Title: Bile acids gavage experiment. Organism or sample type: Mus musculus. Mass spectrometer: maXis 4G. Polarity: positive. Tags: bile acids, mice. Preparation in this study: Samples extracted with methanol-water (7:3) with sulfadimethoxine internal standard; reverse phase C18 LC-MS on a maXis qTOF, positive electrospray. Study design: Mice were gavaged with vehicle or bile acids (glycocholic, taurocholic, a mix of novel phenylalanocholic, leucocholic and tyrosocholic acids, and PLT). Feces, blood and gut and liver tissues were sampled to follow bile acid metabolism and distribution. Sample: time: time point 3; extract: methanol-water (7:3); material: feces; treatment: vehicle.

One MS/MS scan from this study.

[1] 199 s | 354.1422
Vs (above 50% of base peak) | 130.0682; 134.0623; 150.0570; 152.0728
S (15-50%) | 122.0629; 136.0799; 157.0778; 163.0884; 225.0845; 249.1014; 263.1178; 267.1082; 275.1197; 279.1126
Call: Tentative composition C19H20N3O4+. A better scan would help confirm this. Some main peaks are unassigned, so the spectrum may be mixed.
